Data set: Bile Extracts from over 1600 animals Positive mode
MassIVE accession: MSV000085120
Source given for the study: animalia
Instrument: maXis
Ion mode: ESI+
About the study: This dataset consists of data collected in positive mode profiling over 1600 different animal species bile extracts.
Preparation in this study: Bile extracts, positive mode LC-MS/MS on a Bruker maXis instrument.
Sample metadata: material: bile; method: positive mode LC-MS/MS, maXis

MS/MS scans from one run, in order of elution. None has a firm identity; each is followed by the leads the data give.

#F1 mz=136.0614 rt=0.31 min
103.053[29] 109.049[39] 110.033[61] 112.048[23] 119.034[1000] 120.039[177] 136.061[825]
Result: The ion is C5H6N5+. This scan alone may not settle the call.
Annotated peaks: 119.034 = C5H3N4+ loss of NH3; 136.061 = C5H6N5+ precursor

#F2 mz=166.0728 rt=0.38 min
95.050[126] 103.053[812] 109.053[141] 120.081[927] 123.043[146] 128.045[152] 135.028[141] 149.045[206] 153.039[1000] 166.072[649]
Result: Ion formula probably C6H8N5O+. The call may need more than this one scan. Some main peaks are unassigned, so the spectrum may be mixed.

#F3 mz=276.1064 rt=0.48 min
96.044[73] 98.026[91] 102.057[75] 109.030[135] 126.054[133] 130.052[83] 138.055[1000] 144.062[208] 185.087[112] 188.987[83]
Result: Ion formula probably C11H18NO7+. Likely class: Organooxygen compounds.
Candidates for C11H19NO8 [M+H-H2O]+, with the chance of each: N-Acetylmuramic Acid, CC(=O)NC1C(O)OC(CO)C(O)C1OC(C)C(=O)O 39%; 2-Acetamido-4-O-(1-carboxyethyl)-2-deoxyglucose, CC(=O)NC1C(O)OC(CO)C(OC(C)C(=O)O)C1O 6%; not listed 55%
Annotated peaks: 96.044 = C5H6NO+; 126.054 = C6H8NO2+; 138.055 = C7H8NO2+

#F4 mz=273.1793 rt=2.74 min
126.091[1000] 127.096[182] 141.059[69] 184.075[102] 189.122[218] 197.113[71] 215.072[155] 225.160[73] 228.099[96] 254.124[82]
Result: C13H25N2O4+; most likely C13H24N2O4 as [M+H]+. No structure assigned.
Annotated peaks: 126.091 = C7H12NO+; 189.122 = C8H17N2O3+ loss of C5H8O; 225.160 = C12H21N2O2+ loss of CH4O2

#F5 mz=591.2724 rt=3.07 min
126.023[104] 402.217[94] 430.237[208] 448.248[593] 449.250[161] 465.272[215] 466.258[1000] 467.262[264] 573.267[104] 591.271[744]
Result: Ion formula probably C30H43N2O8S+.
Annotated peaks: 465.272 = C28H37N2O4+; 591.271 = C30H43N2O8S+ precursor

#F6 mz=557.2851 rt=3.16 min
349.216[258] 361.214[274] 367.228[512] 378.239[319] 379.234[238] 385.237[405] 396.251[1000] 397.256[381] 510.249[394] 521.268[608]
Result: Not annotated.

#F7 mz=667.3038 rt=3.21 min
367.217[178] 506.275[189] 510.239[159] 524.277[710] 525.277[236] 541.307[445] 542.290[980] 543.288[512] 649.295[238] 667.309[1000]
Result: Precursor loses H2O to 649.295.

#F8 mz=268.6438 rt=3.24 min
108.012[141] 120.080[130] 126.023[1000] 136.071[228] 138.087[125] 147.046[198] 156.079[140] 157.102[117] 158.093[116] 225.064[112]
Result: Unassigned.
